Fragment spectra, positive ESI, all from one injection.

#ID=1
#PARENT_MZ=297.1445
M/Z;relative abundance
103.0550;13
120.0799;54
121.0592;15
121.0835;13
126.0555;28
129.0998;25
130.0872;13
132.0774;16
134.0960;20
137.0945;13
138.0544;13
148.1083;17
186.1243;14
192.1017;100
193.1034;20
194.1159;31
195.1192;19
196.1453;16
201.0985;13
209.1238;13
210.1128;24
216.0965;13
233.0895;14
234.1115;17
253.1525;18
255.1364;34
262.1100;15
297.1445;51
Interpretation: C14H21N2O5+; most likely C14H20N2O5 as [M+H]+. No structure assigned. A better scan would help confirm this. Observed at 35 s.
Annotated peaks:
- 120.0799: C8H10N+
- 121.0592: C3H9N2O3+
- 126.0555: C6H8NO2+
- 134.0960: C9H12N+
- 137.0945: C9H13O+
- 138.0544: C7H8NO2+
- 192.1017: C11H14NO2+
- 194.1159: C11H16NO2+
- 210.1128: C11H16NO3+
- 233.0895: C12H13N2O3+
- 234.1115: C13H16NO3+
- 253.1525: C13H21N2O3+
- 297.1445: C14H21N2O5+ precursor

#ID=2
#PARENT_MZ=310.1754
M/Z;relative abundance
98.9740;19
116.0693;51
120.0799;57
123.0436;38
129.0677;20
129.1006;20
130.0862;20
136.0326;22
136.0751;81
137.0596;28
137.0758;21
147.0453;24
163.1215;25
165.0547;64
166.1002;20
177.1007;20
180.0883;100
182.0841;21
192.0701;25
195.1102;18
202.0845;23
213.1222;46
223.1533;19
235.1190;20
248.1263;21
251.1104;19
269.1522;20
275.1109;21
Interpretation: Low-mass fragments fit 130.0862 C6H12NO2+, 120.0799 C8H10N+, 116.0693 C5H10NO2+. Ranked ion formulas (unconfirmed): C15H24N3O4+, score 0.33. Observed at 35 s.

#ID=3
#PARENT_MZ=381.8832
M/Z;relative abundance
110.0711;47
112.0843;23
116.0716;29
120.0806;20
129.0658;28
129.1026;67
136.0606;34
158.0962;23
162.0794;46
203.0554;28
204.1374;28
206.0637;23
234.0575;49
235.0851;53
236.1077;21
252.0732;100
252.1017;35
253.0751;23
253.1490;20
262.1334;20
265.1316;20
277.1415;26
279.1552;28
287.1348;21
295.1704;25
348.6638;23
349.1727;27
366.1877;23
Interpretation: Low-mass fragments fit 158.0962 C11H12N+, 120.0806 C8H10N+. Observed at 36 s.

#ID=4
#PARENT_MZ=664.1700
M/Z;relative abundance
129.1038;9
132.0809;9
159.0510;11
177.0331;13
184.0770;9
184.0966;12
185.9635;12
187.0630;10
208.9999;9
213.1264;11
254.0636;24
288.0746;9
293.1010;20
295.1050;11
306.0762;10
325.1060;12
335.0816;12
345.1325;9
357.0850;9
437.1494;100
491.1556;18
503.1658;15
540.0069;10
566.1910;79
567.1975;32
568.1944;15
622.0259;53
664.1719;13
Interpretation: Mass differences fit H3PO4 to 566.1910. Low-mass fragments fit 132.0809 C9H10N+. Observed at 40 s.

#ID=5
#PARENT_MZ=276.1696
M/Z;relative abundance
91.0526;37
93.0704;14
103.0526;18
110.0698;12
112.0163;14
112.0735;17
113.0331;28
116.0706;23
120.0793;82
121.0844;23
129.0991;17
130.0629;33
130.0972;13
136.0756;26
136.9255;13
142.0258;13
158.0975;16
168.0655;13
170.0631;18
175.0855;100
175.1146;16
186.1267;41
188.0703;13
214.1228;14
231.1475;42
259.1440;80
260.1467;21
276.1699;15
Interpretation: Best ion formula, uncertain: C15H22N3O2+. Observed at 42 s.
Annotated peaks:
- 91.0526: C7H7+
- 93.0704: C7H9+
- 103.0526: C8H7+
- 110.0698: C5H8N3+
- 113.0331: C4H5N2O2+
- 116.0706: C5H10NO2+
- 120.0793: C8H10N+
- 130.0972: C5H12N3O+
- 136.0756: C8H10NO+
- 175.0855: C10H11N2O+
- 186.1267: C13H16N+
- 188.0703: C11H10NO2+
- 214.1228: C14H16NO+
- 231.1475: C14H19N2O+
- 259.1440: C15H19N2O2+
- 276.1699: C15H22N3O2+ precursor

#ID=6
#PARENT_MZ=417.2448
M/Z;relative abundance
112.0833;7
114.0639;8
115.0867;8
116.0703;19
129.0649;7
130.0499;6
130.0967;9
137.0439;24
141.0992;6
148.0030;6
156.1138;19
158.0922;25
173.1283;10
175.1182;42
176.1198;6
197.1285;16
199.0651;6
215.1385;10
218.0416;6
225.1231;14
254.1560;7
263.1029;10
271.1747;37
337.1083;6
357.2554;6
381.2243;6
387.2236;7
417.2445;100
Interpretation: Best ion formula, uncertain: C17H33N6O6+. Observed at 44 s.
Candidates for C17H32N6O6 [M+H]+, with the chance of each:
- glutamylisoleucylarginine, CCC(C)C(NC(=O)C(N)CCC(=O)O)C(=O)NC(CCCN=C(N)N)C(=O)O (34%)
- CC(C)CC(NC(=O)CCC(N)C(=O)O)C(=O)NC(CCCN=C(N)N)C(=O)O (5%)
- other (61%)
Annotated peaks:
- 115.0867: C5H11N2O+
- 116.0703: C5H10NO2+
- 129.0649: C5H9N2O2+
- 130.0499: C5H8NO3+
- 130.0967: C5H12N3O+
- 158.0922: C6H12N3O2+
- 173.1283: C8H17N2O2+
- 175.1182: C6H15N4O2+
- 197.1285: C10H17N2O2+
- 215.1385: C10H19N2O3+
- 218.0416: C9H6N4O3+•
- 225.1231: C11H17N2O3+
- 271.1747: C12H23N4O3+
- 381.2243: C17H29N6O4+
- 417.2445: C17H33N6O6+ precursor

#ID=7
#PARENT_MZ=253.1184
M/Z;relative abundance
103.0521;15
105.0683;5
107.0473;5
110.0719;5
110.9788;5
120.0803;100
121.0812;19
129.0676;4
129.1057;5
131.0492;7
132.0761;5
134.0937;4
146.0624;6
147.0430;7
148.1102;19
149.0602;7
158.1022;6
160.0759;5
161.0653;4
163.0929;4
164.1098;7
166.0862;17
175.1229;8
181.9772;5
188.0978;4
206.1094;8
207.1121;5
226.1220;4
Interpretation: C12H17N2O4+; most likely C12H16N2O4 as [M+H]+. No structure assigned. Class: Carboxylic acids and derivatives. Observed at 46 s.
Annotated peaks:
- 105.0683: C8H9+
- 107.0473: C7H7O+
- 120.0803: C8H10N+
- 131.0492: C9H7O+
- 147.0430: C9H7O2+
- 148.1102: C10H14N+
- 160.0759: C10H10NO+
- 166.0862: C9H12NO2+
- 175.1229: C11H15N2+
- 207.1121: C11H15N2O2+

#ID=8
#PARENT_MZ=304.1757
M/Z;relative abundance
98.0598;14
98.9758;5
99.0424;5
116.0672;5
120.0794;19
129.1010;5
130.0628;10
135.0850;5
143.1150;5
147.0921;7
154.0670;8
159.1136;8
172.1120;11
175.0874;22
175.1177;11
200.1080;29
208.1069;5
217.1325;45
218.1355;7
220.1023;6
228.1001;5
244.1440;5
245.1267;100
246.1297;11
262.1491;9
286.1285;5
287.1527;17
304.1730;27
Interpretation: [M+H]+ of C15H21N5O2; probably N=C(N)NCCCC1NC(=O)C(Cc2ccccc2)NC1=O or a near isomer. Class: Carboxylic acids and derivatives. Observed at 50 s.
Candidates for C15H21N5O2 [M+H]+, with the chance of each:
- N=C(N)NCCCC1NC(=O)C(Cc2ccccc2)NC1=O (76%)
- other (24%)
Annotated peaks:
- 98.0598: C5H8NO+
- 120.0794: C8H10N+
- 172.1120: C12H14N+
- 175.1177: C6H15N4O2+
- 208.1069: C10H14N3O2+
- 217.1325: C13H17N2O+
- 244.1440: C14H18N3O+
- 245.1267: C14H17N2O2+
- 304.1730: C15H22N5O2+ precursor

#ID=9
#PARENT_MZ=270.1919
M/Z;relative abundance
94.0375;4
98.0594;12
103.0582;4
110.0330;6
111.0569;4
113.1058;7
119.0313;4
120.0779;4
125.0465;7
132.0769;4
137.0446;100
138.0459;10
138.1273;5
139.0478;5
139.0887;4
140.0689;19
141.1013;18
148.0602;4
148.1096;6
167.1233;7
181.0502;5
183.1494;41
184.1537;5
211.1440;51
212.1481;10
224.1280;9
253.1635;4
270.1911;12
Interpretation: Tentatively cyclo(L-Leu-Arg), CC(C)CC1NC(=O)C(CCCNC(=N)N)NC1=O or a related isomer (C12H23N5O2, [M+H]+). Class: Carboxylic acids and derivatives. A better scan would help confirm this. Observed at 51 s.
Candidates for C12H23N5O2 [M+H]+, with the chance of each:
- cyclo(L-Leu-Arg), CC(C)CC1NC(=O)C(CCCNC(=N)N)NC1=O (56%)
- CCC(C)C1NC(=O)C(CCCNC(=N)N)NC1=O (in silico) (5%)
- other (39%)
Annotated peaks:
- 98.0594: C5H8NO+
- 113.1058: C6H13N2+
- 137.0446: C5H5N4O+
- 138.1273: C9H16N+
- 140.0689: C7H10NO2+
- 141.1013: C7H13N2O+
- 183.1494: C10H19N2O+
- 211.1440: C11H19N2O2+
- 270.1911: C12H24N5O2+ precursor

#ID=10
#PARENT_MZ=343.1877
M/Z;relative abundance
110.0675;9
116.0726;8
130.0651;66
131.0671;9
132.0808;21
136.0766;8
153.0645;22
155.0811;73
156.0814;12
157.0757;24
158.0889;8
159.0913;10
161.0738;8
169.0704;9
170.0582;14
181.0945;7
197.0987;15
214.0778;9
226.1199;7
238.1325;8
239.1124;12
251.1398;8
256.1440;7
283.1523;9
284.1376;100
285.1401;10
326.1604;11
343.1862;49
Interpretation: C17H23N6O2+; most likely C17H22N6O2 as [M+H]+. No structure assigned. A better scan would help confirm this. Observed at 60 s.
Candidates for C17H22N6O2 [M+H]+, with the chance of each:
- NC(N)=NCCCC1NC(=O)C(Cc2c[nH]c3ccccc23)NC1=O (45%)
- other (55%)
Annotated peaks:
- 130.0651: C9H8N+
- 132.0808: C9H10N+
- 153.0645: C7H9N2O2+
- 155.0811: C7H11N2O2+
- 157.0757: C10H9N2+
- 159.0913: C10H11N2+
- 169.0704: C6H9N4O2+
- 170.0582: C11H8NO+
- 238.1325: C15H16N3+
- 256.1440: C15H18N3O+
- 283.1523: C16H19N4O+
- 284.1376: C16H18N3O2+
- 326.1604: C17H20N5O2+
- 343.1862: C17H23N6O2+ precursor

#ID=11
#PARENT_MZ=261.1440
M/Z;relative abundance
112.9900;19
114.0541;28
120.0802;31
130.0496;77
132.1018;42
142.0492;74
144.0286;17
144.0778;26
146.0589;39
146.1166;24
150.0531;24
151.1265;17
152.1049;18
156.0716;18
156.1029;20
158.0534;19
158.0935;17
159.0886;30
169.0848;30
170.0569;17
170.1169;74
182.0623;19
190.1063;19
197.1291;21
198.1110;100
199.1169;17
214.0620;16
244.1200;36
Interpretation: C11H21N2O5+; most likely C11H20N2O5 as [M+H]+. No structure assigned. Class: Carboxylic acids and derivatives. Observed at 63 s.
Candidates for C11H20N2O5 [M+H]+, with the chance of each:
- gamma-Glu-Ile, CCC(C)C(NC(=O)CCC(N)C(=O)O)C(=O)O (15%)
- 2-[[(4S)-4-amino-4-carboxybutanoyl]amino]hexanoic acid, CCCCC(NC(=O)CCC(N)C(=O)O)C(=O)O (10%)
- gamma-Glutamylleucine, CC(C)CC(NC(=O)CCC(N)C(=O)O)C(=O)O (9%)
- other (66%)
Annotated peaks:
- 114.0541: C5H8NO2+
- 120.0802: C8H10N+
- 130.0496: C5H8NO3+
- 132.1018: C6H14NO2+
- 142.0492: C6H8NO3+
- 144.0286: C5H6NO4+
- 146.0589: C9H8NO+
- 146.1166: C7H16NO2+
- 150.0531: C8H8NO2+
- 169.0848: C9H13O3+
- 170.0569: C8H10O4+•
- 170.1169: C9H16NO2+
- 190.1063: C8H16NO4+
- 198.1110: C10H16NO3+

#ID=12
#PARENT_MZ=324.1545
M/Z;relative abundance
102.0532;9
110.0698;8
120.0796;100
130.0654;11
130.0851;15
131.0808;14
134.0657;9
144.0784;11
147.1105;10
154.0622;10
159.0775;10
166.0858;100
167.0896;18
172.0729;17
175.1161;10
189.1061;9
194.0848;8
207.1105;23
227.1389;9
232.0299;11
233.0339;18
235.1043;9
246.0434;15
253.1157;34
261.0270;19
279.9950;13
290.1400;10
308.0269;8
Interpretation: Best ion formula, uncertain: C15H22N3O5+. Observed at 66 s.
Candidates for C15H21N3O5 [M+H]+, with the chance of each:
- Ala-Ser-Phe, CC(N)C(=O)NC(CO)C(=O)NC(Cc1ccccc1)C(=O)O (36%)
- Ser-Ala-Phe, CC(NC(=O)C(N)CO)C(=O)NC(Cc1ccccc1)C(=O)O (5%)
- Thr-Gly-Phe, CC(O)C(N)C(=O)NCC(=O)NC(Cc1ccccc1)C(=O)O (4%)
- Gly-Thr-Phe, CC(O)C(NC(=O)CN)C(=O)NC(Cc1ccccc1)C(=O)O (3%)
- other (52%)
Annotated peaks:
- 102.0532: C4H8NO2+
- 110.0698: C5H8N3+
- 120.0796: C8H10N+
- 130.0654: C9H8N+
- 130.0851: C6H12NO2+
- 131.0808: C5H11N2O2+
- 159.0775: C9H9N3+•
- 166.0858: C9H12NO2+
- 207.1105: C11H15N2O2+
- 227.1389: C11H19N2O3+
- 253.1157: C12H17N2O4+

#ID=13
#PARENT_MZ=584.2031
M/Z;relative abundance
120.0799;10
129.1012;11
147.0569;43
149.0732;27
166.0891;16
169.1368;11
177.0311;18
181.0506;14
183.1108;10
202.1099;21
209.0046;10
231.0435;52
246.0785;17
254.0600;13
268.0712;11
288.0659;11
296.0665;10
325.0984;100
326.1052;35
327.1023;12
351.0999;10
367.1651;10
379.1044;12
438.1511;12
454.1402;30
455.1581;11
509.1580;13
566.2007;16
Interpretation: Mass differences fit C5H7NO3 to 455.1581. Low-mass fragments fit 120.0799 C8H10N+. Observed at 68 s.

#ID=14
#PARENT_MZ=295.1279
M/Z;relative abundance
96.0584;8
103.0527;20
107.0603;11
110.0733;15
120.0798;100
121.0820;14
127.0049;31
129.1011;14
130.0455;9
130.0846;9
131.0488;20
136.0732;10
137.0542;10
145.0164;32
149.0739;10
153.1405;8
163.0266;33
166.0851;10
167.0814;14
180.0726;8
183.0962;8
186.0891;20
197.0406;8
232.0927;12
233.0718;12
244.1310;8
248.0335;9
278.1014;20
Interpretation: C14H19N2O5+; most likely C14H18N2O5 as [M+H]+. No structure assigned. Class: Carboxylic acids and derivatives. Observed at 78 s.
Candidates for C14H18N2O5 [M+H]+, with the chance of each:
- Glutamylphenylalanine, NC(CCC(=O)NC(Cc1ccccc1)C(=O)O)C(=O)O (38%)
- Gaburedin A, O=C(O)CCCNC(=O)NC(Cc1ccccc1)C(=O)O (6%)
- other (56%)
Annotated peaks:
- 103.0527: C8H7+
- 107.0603: C6H7N2+
- 120.0798: C8H10N+
- 130.0846: C6H12NO2+
- 131.0488: C9H7O+
- 137.0542: C3H9N2O4+
- 163.0266: C8H5NO3+•
- 166.0851: C9H12NO2+
- 167.0814: C8H11N2O2+
- 186.0891: C12H12NO+
- 278.1014: C14H16NO5+

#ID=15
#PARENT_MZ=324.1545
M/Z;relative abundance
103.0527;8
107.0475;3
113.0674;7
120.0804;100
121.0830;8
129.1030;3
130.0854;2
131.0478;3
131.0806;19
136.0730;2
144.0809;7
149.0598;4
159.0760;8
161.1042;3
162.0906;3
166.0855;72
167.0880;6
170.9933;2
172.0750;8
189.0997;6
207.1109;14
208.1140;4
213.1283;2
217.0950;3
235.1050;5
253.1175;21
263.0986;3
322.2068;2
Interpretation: [M+H]+ of C15H21N3O5; probably Ala-Ser-Phe, CC(N)C(=O)NC(CO)C(=O)NC(Cc1ccccc1)C(=O)O or a near isomer. Class: Polypeptides. Observed at 79 s.
Candidates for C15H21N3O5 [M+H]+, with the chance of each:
- Ala-Ser-Phe, CC(N)C(=O)NC(CO)C(=O)NC(Cc1ccccc1)C(=O)O (76%)
- other (24%)
Annotated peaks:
- 103.0527: C8H7+
- 120.0804: C8H10N+
- 131.0806: C5H11N2O2+
- 144.0809: C10H10N+
- 159.0760: C6H11N2O3+
- 166.0855: C9H12NO2+
- 172.0750: C11H10NO+
- 207.1109: C11H15N2O2+
- 235.1050: C12H15N2O3+
- 253.1175: C12H17N2O4+

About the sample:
Organism or sample type: Mus musculus
MS platform: maXis
Preparation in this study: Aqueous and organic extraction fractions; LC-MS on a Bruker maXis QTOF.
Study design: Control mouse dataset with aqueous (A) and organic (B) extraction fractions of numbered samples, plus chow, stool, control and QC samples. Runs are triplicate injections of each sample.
Extract: aqueous
Study: Mouse dataset
MassIVE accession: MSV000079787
